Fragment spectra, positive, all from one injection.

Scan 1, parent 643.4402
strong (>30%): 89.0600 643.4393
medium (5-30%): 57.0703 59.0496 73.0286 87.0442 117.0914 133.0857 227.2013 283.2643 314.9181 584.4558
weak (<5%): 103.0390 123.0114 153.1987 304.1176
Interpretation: Low-mass fragments fit 117.0914 C6H13O2+, 103.0390 C4H7O3+, 89.0600 C4H9O2+, 87.0442 C4H7O2+, 73.0286 C3H5O2+, 59.0496 C3H7O+, 57.0703 C4H9+. Possible markers: 89.0600 (polyethylene glycol unit). No confident formula. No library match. tR 9.1 min.

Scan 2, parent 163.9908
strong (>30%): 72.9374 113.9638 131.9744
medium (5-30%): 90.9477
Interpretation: Likely inorganic or metal-containing ion. Estimated probability 0.80. tR 9.2 min.

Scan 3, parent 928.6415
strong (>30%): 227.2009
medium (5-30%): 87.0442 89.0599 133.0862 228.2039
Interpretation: Low-mass fragments fit 89.0599 C4H9O2+, 87.0442 C4H7O2+. Possible markers: 89.0599 (polyethylene glycol unit). No confident formula. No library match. tR 8.9 min.

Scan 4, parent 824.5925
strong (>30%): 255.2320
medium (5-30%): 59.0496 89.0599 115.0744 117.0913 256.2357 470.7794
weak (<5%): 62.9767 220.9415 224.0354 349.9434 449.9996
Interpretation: Low-mass fragments fit 117.0913 C6H13O2+, 89.0599 C4H9O2+, 59.0496 C3H7O+. Possible markers: 89.0599 (polyethylene glycol unit). No confident formula. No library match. tR 9.5 min.

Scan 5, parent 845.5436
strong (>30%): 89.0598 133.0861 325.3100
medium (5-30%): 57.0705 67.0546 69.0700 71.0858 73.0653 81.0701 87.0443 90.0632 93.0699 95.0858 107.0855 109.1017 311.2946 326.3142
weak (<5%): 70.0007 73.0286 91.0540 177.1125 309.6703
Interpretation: Low-mass fragments fit 109.1017 C8H13+, 107.0855 C8H11+, 95.0858 C7H11+, 93.0699 C7H9+, 89.0598 C4H9O2+, 87.0443 C4H7O2+, 81.0701 C6H9+, 73.0653 C4H9O+, 71.0858 C5H11+, 69.0700 C5H9+, 67.0546 C5H7+, 57.0705 C4H9+. Possible markers: 89.0598 (polyethylene glycol unit). No confident formula. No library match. tR 9.0 min.

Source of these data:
Instrument: Q Exactive
Method: C18 RP-UHPLC Q Exactive positive
Run type: blank
Data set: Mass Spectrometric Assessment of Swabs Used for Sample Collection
Keywords: Swab, metabolomics, GNPS, feces
